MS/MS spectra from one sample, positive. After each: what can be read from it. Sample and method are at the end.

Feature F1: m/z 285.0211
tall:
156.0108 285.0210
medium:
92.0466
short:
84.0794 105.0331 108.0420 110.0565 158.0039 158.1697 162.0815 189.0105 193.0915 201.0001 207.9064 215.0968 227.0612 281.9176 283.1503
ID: [M+H]+ of C10H9ClN4O2S; best candidate, uncertain: Sulfachloropyridazine, Nc1ccc(S(=O)(=O)Nc2ccc(Cl)nn2)cc1. This scan alone may not settle the call. Confidence 0.54. tR 150 s.
Ranked candidates for C10H9ClN4O2S [M+H]+: 0.54 Sulfachloropyridazine, Nc1ccc(S(=O)(=O)Nc2ccc(Cl)nn2)cc1 | 0.28 Sulfaclozine, Nc1ccc(S(=O)(=O)Nc2cncc(Cl)n2)cc1 | 0.03 sulfachlorpyrazine, Nc1ccc(S(=O)(=O)Nc2cnc(Cl)cn2)cc1 | 0.15 not listed
Peaks: 108.0420 C4H4N4+• | 156.0108 C6H6NO2S+ | 189.0105 C9H5N2OS+ loss of CH5ClN2O | 285.0210 precursor

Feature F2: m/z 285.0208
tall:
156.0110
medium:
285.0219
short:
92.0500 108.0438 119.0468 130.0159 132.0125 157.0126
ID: [M+H]+ of C10H9ClN4O2S, probably Sulfachloropyridazine, Nc1ccc(S(=O)(=O)Nc2ccc(Cl)nn2)cc1. Confidence 0.90. tR 151 s.
Ranked candidates for C10H9ClN4O2S [M+H]+: 0.90 Sulfachloropyridazine, Nc1ccc(S(=O)(=O)Nc2ccc(Cl)nn2)cc1 | 0.04 Sulfaclozine, Nc1ccc(S(=O)(=O)Nc2cncc(Cl)n2)cc1 | 0.06 not listed
Peaks: 92.0500 C6H6N+ from *c1ccc(N)cc1 | 108.0438 C6H6NO+ | 130.0159 C4H5ClN3+ from *Nc1ccc(Cl)nn1 | 156.0110 C6H6NO2S+ from *S(=O)(=O)c1ccc(N)cc1 | 285.0219 precursor

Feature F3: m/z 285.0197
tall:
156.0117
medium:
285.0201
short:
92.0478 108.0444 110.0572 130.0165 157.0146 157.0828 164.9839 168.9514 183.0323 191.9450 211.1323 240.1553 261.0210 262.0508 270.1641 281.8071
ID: [M+H]+ of C10H9ClN4O2S; best candidate, uncertain: Sulfaclozine, Nc1ccc(S(=O)(=O)Nc2cncc(Cl)n2)cc1. This scan alone may not settle the call. Confidence 0.54. tR 153 s.
Ranked candidates for C10H9ClN4O2S [M+H]+: 0.54 Sulfaclozine, Nc1ccc(S(=O)(=O)Nc2cncc(Cl)n2)cc1 | 0.33 Sulfachloropyridazine, Nc1ccc(S(=O)(=O)Nc2ccc(Cl)nn2)cc1 | 0.03 sulfachlorpyrazine, Nc1ccc(S(=O)(=O)Nc2cnc(Cl)cn2)cc1 | 0.10 not listed
Peaks: 108.0444 C6H6NO+ | 130.0165 C4H5ClN3+ | 156.0117 C6H6NO2S+ | 285.0201 precursor

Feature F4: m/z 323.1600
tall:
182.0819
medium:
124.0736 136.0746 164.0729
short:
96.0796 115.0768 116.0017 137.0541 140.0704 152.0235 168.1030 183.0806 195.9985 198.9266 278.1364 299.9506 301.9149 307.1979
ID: Best ion formula, uncertain: C16H23N2O5+. This scan alone may not settle the call. Confidence 0.77. tR 156 s.
Peaks: 136.0746 C8H10NO+ | 140.0704 C7H10NO2+ | 182.0819 C9H12NO3+ | 183.0806 C13H11O+

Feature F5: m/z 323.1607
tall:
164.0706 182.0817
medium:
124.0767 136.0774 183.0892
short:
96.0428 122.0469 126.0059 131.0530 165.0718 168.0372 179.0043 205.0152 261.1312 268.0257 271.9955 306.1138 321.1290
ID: Best ion formula, uncertain: C16H23N2O5+. This scan alone may not settle the call. Confidence 0.77. tR 158 s.
Peaks: 164.0706 C9H10NO2+ | 182.0817 C9H12NO3+ | 183.0892 C9H13NO3+•

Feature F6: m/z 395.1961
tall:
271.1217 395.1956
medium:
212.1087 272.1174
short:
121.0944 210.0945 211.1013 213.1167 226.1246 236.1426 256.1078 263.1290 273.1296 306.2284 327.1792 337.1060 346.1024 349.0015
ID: Best ion formula, uncertain: C23H27N2O4+. This scan alone may not settle the call. tR 177 s.

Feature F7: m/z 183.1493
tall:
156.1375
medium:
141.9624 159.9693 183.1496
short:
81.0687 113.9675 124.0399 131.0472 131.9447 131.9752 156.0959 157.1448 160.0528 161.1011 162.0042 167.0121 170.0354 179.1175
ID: C10H19N2O+; most likely C10H18N2O as [M+H]+. No structure assigned. This scan alone may not settle the call. Confidence 0.86. tR 180 s.
Peaks: 156.1375 C9H18NO+ loss of HCN | 183.1496 precursor

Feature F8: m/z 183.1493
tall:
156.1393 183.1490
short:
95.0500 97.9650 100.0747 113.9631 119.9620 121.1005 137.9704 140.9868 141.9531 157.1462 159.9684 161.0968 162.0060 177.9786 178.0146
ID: C10H19N2O+; most likely C10H18N2O as [M+H]+. No structure assigned. tR 181 s.

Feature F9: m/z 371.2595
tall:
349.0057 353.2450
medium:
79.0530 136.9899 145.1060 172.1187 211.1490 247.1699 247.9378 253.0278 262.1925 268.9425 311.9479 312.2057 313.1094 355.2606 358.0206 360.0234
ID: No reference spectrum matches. Formula: undetermined. Fragments with one fitting formula: 172.1187 C6H14N5O+. tR 216 s.

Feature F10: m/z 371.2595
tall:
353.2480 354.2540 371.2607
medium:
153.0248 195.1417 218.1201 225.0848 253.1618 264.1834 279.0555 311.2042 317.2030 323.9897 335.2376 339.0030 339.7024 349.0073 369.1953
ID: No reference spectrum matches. Formula: undetermined. Precursor loses H2O to 353.2480, 2 H2O to 335.2376. tR 232 s.

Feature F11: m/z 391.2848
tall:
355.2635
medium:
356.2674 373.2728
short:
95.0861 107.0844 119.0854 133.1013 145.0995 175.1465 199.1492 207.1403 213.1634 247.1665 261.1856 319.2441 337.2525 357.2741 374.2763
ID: [M+H-H2O]+ of C24H40O5; probably cholic acid, CC(CCC(=O)O)C1CCC2C3C(O)CC4CC(O)CCC4(C)C3CC(O)C12C or a near isomer. Confidence 0.76. tR 236 s.
Ranked candidates: 0.36 cholic acid, CC(CCC(=O)O)C1CCC2C3C(O)CC4CC(O)CCC4(C)C3CC(O)C12C as [M+H-H2O]+ | 0.04 CC(CCC(=O)O)C1CCC2C3CCC4CC(O)CCC4(C)C34OC4CC12C as [M+H]+ | 0.04 3beta-Hydroxy-11-oxo-5beta-cholan-24-oic Acid, CC(CCC(=O)O)C1CCC2C3CCC4CC(O)CCC4(C)C3C(=O)CC12C as [M+H]+ | 0.04 CC(CCC(=O)O)C1CCC2C3C(O)CC4CC(O)CCC4(C)C3C(O)CC12C as [M+H-H2O]+ | 0.04 3alpha,12alpha,15alpha-Trihydroxy-5beta-cholan-24-oic Acid, CC(CCC(=O)O)C1CC(O)C2C3CCC4CC(O)CCC4(C)C3CC(O)C12C as [M+H-H2O]+ | 0.48 not listed
Peaks: 213.1634 C16H21+ | 261.1856 C17H25O2+ | 337.2525 C24H33O+ loss of 3 H2O | 355.2635 C24H35O2+ loss of 2 H2O | 373.2728 C24H37O3+ loss of H2O

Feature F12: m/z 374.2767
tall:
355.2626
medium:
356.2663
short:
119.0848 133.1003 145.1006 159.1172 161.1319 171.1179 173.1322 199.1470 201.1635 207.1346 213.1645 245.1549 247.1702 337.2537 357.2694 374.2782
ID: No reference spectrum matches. Formula: undetermined. Fragments with one fitting formula: 159.1172 C12H15+, 145.1006 C11H13+, 133.1003 C10H13+. tR 236 s.

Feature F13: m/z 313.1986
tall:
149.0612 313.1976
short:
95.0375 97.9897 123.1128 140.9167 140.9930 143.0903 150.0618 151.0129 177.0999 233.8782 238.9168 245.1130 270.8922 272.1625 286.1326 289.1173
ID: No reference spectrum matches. Formula: undetermined. tR 240 s.

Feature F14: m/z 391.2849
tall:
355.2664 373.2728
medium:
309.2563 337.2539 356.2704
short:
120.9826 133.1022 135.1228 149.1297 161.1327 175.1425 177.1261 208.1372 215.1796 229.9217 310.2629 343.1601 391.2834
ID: The ion is C24H39O4+. tR 242 s.

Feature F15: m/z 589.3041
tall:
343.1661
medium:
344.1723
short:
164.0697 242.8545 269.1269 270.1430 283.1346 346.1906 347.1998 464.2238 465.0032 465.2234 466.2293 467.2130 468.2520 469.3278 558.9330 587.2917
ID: [M+H]+ of C33H40N4O6; best candidate, uncertain: C=CC1=C(C)C(CC2=NC(=Cc3[nH]c(CC4NC(=O)C(C)=C4CC)c(C)c3CCC(=O)O)C(CCC(=O)O)=C2C)NC1=O. Confidence 0.50. tR 243 s.
Ranked candidates for C33H40N4O6 [M+H]+: 0.50 C=CC1=C(C)C(CC2=NC(=Cc3[nH]c(CC4NC(=O)C(C)=C4CC)c(C)c3CCC(=O)O)C(CCC(=O)O)=C2C)NC1=O | 0.50 not listed
Peaks: 164.0697 C9H10NO2+ | 269.1269 C16H17N2O2+ | 343.1661 C19H23N2O4+ | 346.1906 C22H24N3O+ | 464.2238 C31H30NO3+

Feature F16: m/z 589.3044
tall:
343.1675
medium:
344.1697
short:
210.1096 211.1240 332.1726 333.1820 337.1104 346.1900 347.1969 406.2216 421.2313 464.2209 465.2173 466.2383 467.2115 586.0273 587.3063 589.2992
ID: [M+H]+ of C33H40N4O6; best candidate, uncertain: C=CC1=C(C)C(CC2=NC(=Cc3[nH]c(CC4NC(=O)C(C)=C4CC)c(C)c3CCC(=O)O)C(CCC(=O)O)=C2C)NC1=O. This scan alone may not settle the call. Confidence 0.58. tR 244 s.
Ranked candidates for C33H40N4O6 [M+H]+: 0.58 C=CC1=C(C)C(CC2=NC(=Cc3[nH]c(CC4NC(=O)C(C)=C4CC)c(C)c3CCC(=O)O)C(CCC(=O)O)=C2C)NC1=O | 0.42 not listed
Peaks: 211.1240 C14H15N2+ | 333.1820 C18H25N2O4+ | 346.1900 C22H24N3O+ | 347.1969 C19H27N2O4+ | 406.2216 C22H32NO6+ | 421.2313 C22H33N2O6+ | 464.2209 C31H30NO3+ | 465.2173 C30H29N2O3+ | 466.2383 C31H32NO3+ | 589.2992 precursor

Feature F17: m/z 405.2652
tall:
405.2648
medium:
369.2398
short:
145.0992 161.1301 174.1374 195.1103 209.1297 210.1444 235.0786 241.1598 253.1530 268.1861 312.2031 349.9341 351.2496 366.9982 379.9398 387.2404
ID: The ion is C24H37O5+. This scan alone may not settle the call. tR 244 s.

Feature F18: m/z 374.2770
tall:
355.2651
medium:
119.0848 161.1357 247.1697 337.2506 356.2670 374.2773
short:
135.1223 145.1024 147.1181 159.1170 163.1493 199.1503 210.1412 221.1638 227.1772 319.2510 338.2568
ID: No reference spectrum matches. Formula: undetermined. Fragments with one fitting formula: 159.1170 C12H15+, 119.0848 C9H11+. tR 250 s.

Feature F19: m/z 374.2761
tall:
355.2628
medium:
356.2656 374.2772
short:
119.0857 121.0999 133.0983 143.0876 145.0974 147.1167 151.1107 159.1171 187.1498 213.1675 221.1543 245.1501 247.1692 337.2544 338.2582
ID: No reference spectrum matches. Formula: undetermined. Fragments with one fitting formula: 159.1171 C12H15+, 147.1167 C11H15+, 119.0857 C9H11+. tR 251 s.

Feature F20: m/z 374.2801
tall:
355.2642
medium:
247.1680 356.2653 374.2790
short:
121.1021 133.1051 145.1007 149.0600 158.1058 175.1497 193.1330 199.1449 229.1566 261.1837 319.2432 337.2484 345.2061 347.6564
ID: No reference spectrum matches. Formula: undetermined. Fragments with one fitting formula: 145.1007 C11H13+. tR 252 s.

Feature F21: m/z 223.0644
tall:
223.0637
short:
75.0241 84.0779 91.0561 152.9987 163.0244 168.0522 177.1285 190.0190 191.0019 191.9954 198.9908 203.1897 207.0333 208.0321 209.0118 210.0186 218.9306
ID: Best ion formula, uncertain: C9H19S3+. tR 255 s.

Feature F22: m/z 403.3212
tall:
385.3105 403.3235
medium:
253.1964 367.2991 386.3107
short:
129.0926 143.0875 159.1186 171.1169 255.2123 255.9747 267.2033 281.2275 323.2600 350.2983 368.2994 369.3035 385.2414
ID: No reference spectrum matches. Formula: undetermined. Precursor loses H2O to 385.3105, 2 H2O to 367.2991. Fragments with one fitting formula: 171.1169 C13H15+. tR 267 s.

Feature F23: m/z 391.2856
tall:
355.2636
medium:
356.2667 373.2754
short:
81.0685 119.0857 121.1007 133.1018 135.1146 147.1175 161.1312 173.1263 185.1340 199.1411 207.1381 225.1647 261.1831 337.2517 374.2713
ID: [M+H-H2O]+ of C24H40O5; probably cholic acid, CC(CCC(=O)O)C1CCC2C3C(O)CC4CC(O)CCC4(C)C3CC(O)C12C or a near isomer. Confidence 0.73. tR 271 s.
Ranked candidates: 0.35 cholic acid, CC(CCC(=O)O)C1CCC2C3C(O)CC4CC(O)CCC4(C)C3CC(O)C12C as [M+H-H2O]+ | 0.04 CC(CCC(=O)O)C1CCC2C3CCC4CC(O)CCC4(C)C34OC4CC12C as [M+H]+ | 0.04 3beta-Hydroxy-11-oxo-5beta-cholan-24-oic Acid, CC(CCC(=O)O)C1CCC2C3CCC4CC(O)CCC4(C)C3C(=O)CC12C as [M+H]+ | 0.04 CC(CCC(=O)O)C1CCC2C3C(O)CC4CC(O)CCC4(C)C3C(O)CC12C as [M+H-H2O]+ | 0.04 3alpha,12alpha,15alpha-Trihydroxy-5beta-cholan-24-oic Acid, CC(CCC(=O)O)C1CC(O)C2C3CCC4CC(O)CCC4(C)C3CC(O)C12C as [M+H-H2O]+ | 0.49 not listed
Peaks: 119.0857 C9H11+ | 121.1007 C9H13+ | 133.1018 C10H13+ | 147.1175 C11H15+ | 207.1381 C13H19O2+ | 261.1831 C17H25O2+ | 337.2517 C24H33O+ loss of 3 H2O | 355.2636 C24H35O2+ loss of 2 H2O | 373.2754 C24H37O3+ loss of H2O

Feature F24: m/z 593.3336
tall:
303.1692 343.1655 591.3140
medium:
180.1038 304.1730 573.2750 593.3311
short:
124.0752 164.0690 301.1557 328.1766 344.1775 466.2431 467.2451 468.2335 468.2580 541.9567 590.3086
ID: C33H45N4O6+; most likely C33H44N4O6 as [M+H]+. No structure assigned. Confidence 0.88. tR 280 s.
Ranked candidates for C33H44N4O6 [M+H]+: 0.46 Urobilinogen, CCC1=C(C)C(Cc2[nH]c(Cc3[nH]c(CC4NC(=O)C(C)=C4CC)c(C)c3CCC(=O)O)c(CCC(=O)O)c2C)NC1=O | 0.05 CCC1=C(C)C(Cc2[nH]c(Cc3[nH]c(CC4NC(=O)C(CC)=C4C)c(C)c3CCC(=O)O)c(CCC(=O)O)c2C)NC1=O | 0.03 CCC1=C(C)C(Cc2[nH]c(Cc3[nH]c(C=C4NC(=O)C(C)C4CC)c(C)c3CCC(=O)O)c(CCC(=O)O)c2C)NC1=O | 0.46 not listed
Peaks: 124.0752 C7H10NO+ | 301.1557 C17H21N2O3+ | 303.1692 C17H23N2O3+ | 328.1766 C16H26NO6+ | 343.1655 C19H23N2O4+ | 468.2335 C25H32N4O5+• | 593.3311 precursor

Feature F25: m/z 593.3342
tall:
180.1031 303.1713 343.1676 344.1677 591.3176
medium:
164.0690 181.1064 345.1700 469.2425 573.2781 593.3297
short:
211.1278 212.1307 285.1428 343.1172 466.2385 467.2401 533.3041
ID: The ion is C33H45N4O6+. Confidence 0.98. tR 281 s.
Peaks: 164.0690 C7H8N4O+• | 211.1278 C7H19N2O5+ | 212.1307 C14H16N2+• | 285.1428 C13H21N2O5+ | 303.1713 C17H23N2O3+ | 343.1172 C19H19O6+ | 344.1677 C14H24N4O6+• | 466.2385 C31H32NO3+ | 467.2401 C28H35O6+ | 469.2425 C25H33N4O5+ | 593.3297 precursor

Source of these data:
Species: Homo sapiens
Mass spectrometer: impact
Material: feces
Extract: ethanol-water (9:1)
Method: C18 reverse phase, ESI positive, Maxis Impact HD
Clinical group: healthy
Time: day 6
Project: Malawi Legume Study
